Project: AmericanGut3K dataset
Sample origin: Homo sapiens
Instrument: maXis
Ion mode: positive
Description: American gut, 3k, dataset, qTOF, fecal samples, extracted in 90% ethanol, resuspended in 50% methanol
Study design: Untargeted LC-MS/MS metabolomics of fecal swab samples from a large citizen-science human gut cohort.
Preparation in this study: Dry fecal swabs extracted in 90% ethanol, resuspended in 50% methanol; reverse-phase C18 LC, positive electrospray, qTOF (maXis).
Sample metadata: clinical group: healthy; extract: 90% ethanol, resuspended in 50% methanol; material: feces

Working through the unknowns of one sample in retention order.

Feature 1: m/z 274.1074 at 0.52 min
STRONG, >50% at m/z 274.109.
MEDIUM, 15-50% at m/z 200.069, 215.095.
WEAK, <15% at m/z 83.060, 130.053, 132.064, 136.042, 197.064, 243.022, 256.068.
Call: Ion formula probably C15H16NO4+.

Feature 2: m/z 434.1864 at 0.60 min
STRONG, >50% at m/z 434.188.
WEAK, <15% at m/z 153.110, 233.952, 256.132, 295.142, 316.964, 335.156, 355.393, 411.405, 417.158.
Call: Ion formula probably C25H28N3O2S+. A better scan would help confirm this.

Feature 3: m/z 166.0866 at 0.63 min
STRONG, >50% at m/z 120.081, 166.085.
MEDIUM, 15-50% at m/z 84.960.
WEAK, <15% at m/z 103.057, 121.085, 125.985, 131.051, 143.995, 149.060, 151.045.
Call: [M+H]+ of C9H11NO2: Phenylalanine, NC(Cc1ccccc1)C(=O)O. A better scan would help confirm this.
Fragment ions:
  m/z 120.081 C8H10N+ phenylalanine immonium
  m/z 149.060 C9H9O2+ loss of NH3
  m/z 166.085 C9H12NO2+ (precursor)
Ranked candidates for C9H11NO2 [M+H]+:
  90% Phenylalanine, NC(Cc1ccccc1)C(=O)O
  10% not listed

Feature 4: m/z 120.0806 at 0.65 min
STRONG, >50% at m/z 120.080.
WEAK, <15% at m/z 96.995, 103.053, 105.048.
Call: Composition C8H10N+; not identified further. A better scan would help confirm this.

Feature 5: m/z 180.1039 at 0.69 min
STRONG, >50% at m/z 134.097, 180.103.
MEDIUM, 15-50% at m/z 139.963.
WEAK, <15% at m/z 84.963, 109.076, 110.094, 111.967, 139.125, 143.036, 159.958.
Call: Mass differences fit CH2O2 to 134.097. No confident formula. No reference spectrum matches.

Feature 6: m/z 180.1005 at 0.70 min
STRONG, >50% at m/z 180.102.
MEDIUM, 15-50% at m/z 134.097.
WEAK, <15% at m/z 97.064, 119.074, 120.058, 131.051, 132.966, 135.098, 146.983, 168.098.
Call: Ion formula probably C10H14NO2+. A better scan would help confirm this.

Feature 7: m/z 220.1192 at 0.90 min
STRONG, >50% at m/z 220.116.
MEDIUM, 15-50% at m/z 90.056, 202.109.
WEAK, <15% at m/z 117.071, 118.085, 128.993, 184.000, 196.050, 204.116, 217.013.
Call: Mass differences fit H2O to 202.109. By mass alone: 90.056 C3H8NO2+. No confident formula. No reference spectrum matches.

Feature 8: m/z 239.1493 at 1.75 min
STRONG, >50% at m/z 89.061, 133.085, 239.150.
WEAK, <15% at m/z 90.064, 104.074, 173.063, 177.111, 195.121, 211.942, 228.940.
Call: Composition C10H23O6+; not identified further. A better scan would help confirm this.

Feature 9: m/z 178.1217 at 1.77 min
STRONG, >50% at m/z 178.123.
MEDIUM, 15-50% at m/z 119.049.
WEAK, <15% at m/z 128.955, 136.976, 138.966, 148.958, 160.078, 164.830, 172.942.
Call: Composition C11H16NO+; not identified further. A better scan would help confirm this.

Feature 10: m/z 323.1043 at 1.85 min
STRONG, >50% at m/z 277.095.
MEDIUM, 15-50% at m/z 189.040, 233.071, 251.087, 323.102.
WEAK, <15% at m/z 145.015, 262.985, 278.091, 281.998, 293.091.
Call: C18H15N2O4+; most likely C18H14N2O4 as [M+H]+. No structure assigned. A better scan would help confirm this.
Fragment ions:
  m/z 233.071 C15H9N2O+ loss of C3H6O3
  m/z 277.095 C17H13N2O2+ loss of CH2O2
  m/z 293.091 C17H13N2O3+ loss of CH2O
  m/z 323.102 C18H15N2O4+ (precursor)

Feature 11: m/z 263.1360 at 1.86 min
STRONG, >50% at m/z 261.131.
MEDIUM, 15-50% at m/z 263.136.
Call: Ion formula probably C12H20N2NaO3+. Another ion of the same compound would help confirm this.

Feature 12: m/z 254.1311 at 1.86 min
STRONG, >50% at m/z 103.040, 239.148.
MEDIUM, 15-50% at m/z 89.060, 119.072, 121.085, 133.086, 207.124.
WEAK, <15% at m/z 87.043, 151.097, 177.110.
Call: No confident formula. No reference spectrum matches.

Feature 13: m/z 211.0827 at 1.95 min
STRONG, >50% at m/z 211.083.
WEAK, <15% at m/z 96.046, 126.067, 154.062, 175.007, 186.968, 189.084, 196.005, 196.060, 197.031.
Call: Composition C8H11N4O3+; not identified further.

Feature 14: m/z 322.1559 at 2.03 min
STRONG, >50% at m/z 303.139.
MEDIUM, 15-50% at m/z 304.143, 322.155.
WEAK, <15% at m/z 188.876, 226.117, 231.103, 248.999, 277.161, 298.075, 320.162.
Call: Ion formula probably C19H20N3O2+. A better scan would help confirm this.

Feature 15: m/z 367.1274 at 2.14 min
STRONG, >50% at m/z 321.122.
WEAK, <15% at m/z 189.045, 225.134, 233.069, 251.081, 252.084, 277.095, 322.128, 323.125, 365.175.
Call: C20H19N2O5+; most likely C20H18N2O5 as [M+H]+. No structure assigned. A better scan would help confirm this.
Fragment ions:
  m/z 233.069 C15H9N2O+
  m/z 251.081 C15H11N2O2+
  m/z 277.095 C17H13N2O2+ loss of C3H6O3
  m/z 321.122 C19H17N2O3+ loss of CH2O2

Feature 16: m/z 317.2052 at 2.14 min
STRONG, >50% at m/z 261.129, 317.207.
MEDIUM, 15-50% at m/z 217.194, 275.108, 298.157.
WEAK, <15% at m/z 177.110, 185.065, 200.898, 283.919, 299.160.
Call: No confident formula. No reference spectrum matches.

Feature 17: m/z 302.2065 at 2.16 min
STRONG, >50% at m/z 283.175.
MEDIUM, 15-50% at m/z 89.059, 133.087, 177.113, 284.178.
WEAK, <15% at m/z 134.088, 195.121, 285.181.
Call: Reads as magnesium adduct ion (MgC16H31O2Na+).

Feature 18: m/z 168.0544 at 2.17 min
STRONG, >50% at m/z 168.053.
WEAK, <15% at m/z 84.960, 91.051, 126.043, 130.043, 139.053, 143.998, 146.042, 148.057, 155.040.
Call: Mass differences fit C2H2O to 126.043. No confident formula. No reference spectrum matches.

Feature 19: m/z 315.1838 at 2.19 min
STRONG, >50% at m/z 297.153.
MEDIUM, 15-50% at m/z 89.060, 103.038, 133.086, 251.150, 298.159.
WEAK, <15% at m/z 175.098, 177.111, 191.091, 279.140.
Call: Reads as magnesium adduct ion (MgC15H31O3S+).

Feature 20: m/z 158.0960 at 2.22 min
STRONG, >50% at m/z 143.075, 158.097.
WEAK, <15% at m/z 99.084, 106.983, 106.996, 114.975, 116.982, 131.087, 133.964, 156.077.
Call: Ion formula probably C11H12N+. May be an in-source fragment.

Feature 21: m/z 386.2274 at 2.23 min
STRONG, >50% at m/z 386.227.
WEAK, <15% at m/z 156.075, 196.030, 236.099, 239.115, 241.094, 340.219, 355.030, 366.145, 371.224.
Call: No confident formula. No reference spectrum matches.

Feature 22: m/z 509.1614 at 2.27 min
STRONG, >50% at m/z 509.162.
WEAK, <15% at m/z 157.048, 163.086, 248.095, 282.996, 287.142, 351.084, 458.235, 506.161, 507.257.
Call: Ion formula probably C22H30NaO12+. A better scan would help confirm this.

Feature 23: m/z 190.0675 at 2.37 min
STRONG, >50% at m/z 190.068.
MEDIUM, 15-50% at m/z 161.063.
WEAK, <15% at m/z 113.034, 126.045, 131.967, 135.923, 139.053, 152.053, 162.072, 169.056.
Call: Mass differences fit CO to 162.072. By mass alone: 113.034 C4H5N2O2+. No confident formula. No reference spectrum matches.

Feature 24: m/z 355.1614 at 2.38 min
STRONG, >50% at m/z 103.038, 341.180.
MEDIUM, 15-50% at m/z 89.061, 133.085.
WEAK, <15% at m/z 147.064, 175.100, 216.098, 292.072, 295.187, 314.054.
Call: Ion formula probably C14H27O10+. A better scan would help confirm this.
Fragment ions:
  m/z 89.061 C4H9O2+
  m/z 103.038 C4H7O3+
  m/z 133.085 C6H13O3+
  m/z 147.064 C6H11O4+
Ranked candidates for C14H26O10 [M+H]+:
  15% O=C(O)OCCCOCCOCCOCCOCCCOC(=O)O
  6% COCCOC(=O)OCCOC(C)COCCOC(=O)OCCO
  4% CC(O)COC(=O)OCCOC(C)COCCOC(=O)OCCO
  75% not listed

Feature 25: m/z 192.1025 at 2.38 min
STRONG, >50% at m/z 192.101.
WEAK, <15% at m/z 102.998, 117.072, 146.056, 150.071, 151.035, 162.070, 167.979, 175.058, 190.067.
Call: Ion formula probably C11H14NO2+. A better scan would help confirm this.

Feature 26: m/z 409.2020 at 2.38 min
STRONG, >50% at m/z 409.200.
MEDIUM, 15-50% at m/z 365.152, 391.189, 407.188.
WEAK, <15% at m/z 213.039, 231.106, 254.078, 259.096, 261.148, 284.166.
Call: Mass differences fit H2O to 391.189. No confident formula. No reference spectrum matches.

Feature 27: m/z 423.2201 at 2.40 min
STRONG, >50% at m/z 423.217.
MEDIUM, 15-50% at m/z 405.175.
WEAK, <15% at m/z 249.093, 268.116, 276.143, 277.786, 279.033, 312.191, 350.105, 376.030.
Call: Ion formula probably C26H32ClN2O+. A better scan would help confirm this.

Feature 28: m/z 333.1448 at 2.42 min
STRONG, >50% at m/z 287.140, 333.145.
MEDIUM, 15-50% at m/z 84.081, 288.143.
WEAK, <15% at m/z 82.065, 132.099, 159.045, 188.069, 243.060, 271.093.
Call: Ion formula probably C17H21N2O5+. A better scan would help confirm this.

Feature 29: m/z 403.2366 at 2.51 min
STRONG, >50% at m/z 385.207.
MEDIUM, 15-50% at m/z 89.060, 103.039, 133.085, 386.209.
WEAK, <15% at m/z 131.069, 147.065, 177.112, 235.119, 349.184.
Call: Reads as magnesium adduct ion (MgC14H36N4O6Na+).

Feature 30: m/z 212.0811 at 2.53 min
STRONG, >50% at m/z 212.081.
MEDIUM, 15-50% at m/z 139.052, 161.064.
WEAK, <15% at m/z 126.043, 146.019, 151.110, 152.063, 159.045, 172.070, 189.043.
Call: No confident formula. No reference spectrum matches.
